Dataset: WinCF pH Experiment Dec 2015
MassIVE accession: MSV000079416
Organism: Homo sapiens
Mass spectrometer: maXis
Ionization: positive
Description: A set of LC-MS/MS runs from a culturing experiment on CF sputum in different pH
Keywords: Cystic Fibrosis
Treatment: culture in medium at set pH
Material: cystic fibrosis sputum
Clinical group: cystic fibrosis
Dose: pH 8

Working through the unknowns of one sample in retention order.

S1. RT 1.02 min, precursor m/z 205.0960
170.0610  11%; 146.0588  31% "C9H8NO+"; 144.0770  22%; 143.0726  47% "C10H9N+•"; 142.0657  30% "C10H8N+"; 132.0805  30% "C9H10N+"; 130.0633  18%; 119.0689  17%
118.0651  100% "C8H8N+"; 115.0557  32%
-> Likely formula C11H12N2O2 ([M+H]+, ion C11H13N2O2+). This scan alone may not settle the call.
Possible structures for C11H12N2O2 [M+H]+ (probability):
  Tryptophan, NC(Cc1c[nH]c2ccccc12)C(=O)O, p=0.30
  other, p=0.70

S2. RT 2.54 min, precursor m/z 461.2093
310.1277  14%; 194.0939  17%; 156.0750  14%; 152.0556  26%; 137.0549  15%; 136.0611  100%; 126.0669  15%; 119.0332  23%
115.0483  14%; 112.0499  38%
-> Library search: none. Formula: undetermined.

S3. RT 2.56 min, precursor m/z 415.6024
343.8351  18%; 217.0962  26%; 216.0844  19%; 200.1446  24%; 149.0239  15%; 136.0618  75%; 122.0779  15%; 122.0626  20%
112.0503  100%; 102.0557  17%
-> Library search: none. Formula: undetermined. By mass alone: 102.0557 C4H8NO2+.

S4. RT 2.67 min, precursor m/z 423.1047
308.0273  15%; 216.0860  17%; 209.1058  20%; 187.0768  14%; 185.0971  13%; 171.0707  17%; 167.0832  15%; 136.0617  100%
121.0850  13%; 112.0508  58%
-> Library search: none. Formula: undetermined. By mass alone: 121.0850 C5H13O3+.

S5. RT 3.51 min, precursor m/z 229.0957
184.0948  23%; 183.0902  100% "C12H11N2+"; 182.0843  20% "C12H10N2+•"; 170.0588  5% "C11H8NO+"; 168.0669  7%; 154.0686  4%; 146.0620  6%; 142.0646  12% "C10H8N+"
117.0935  4%; 115.0549  11% "C9H7+"
-> Likely formula C13H12N2O2 ([M+H]+, ion C13H13N2O2+). This scan alone may not settle the call.

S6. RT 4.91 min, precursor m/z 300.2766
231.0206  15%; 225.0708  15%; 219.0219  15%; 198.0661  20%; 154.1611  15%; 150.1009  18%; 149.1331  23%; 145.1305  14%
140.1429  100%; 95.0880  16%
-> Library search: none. Formula: undetermined.

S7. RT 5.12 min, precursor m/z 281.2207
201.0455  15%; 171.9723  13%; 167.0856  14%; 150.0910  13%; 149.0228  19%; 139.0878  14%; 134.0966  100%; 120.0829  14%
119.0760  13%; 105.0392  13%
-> Likely formula C16H28N2O2 ([M+H]+, ion C16H29N2O2+). Some main peaks are unassigned, so the spectrum may be mixed.

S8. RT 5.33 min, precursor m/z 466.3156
413.2806  43%; 412.2810  60% "C26H38NO3+"; 337.2523  100% "C24H33O+"; 319.2416  85% "C24H31+"; 241.1920  35%; 227.1405  41%; 213.1612  42%; 209.1319  49% "C16H17+"
199.1484  32% "C15H19+"; 147.1201  38%
-> Likely glycocholic acid, CC(CCC(=O)NCC(=O)O)C1CCC2C3C(O)CC4CC(O)CCC4(C)C3CC(O)C12C (C26H43NO6, [M+H]+). Class: Steroids and steroid derivatives. This scan alone may not settle the call.
Possible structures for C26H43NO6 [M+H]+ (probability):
  glycocholic acid, CC(CCC(=O)NCC(=O)O)C1CCC2C3C(O)CC4CC(O)CCC4(C)C3CC(O)C12C, p=0.83
  other, p=0.17

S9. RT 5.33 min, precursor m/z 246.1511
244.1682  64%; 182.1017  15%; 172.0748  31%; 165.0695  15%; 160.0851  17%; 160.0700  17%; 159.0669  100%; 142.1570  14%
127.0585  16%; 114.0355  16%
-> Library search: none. Formula: undetermined.

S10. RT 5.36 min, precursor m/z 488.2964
488.2983  100% "C26H43NNaO6+ (precursor)"; 471.2776  7%; 470.2860  9% "C26H41NNaO5+"; 414.3664  4%; 414.2779  5% "C26H38O4+•"; 413.2650  22% "C24H38NaO4+"; 412.2851  7% "C26H38NO3+"; 319.2360  6%
225.1600  4%; 200.1529  4%
-> Likely formula C26H43NO6 ([M+Na]+, ion C26H43NNaO6+). Class: Steroids and steroid derivatives.

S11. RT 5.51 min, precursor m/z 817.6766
762.8220  7%; 521.2446  7%; 403.1807  7%; 335.2119  7%; 250.1745  7%; 186.0745  7%; 185.0753  11%; 184.0726  100%
173.0766  9%; 168.0659  8% "C8H10NO3+"
-> A weak lead: PC O-38:2, C46H90NO7P, [M+NH4]+.

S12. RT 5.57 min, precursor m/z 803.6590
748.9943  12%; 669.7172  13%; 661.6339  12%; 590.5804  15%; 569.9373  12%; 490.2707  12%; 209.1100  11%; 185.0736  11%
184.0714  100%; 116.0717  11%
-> Probably SM 40:0;O4, C45H93N2O8P, as [M+H-H2O]+.

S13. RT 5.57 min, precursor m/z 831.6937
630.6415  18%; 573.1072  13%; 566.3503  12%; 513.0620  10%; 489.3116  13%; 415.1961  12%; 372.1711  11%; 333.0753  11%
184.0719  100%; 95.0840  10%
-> A weak lead: SM 42:1;O3, C47H95N2O7P, [M+H]+. This scan alone may not settle the call.

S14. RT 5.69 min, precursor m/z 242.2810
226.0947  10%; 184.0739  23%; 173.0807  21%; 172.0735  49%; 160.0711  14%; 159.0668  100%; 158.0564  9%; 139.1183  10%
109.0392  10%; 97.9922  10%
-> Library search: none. Formula: undetermined.

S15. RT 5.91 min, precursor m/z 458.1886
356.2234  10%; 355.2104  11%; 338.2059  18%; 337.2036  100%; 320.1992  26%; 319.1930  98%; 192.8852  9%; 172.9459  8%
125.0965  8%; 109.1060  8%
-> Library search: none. Formula: undetermined. By mass alone: 125.0965 C8H13O+.
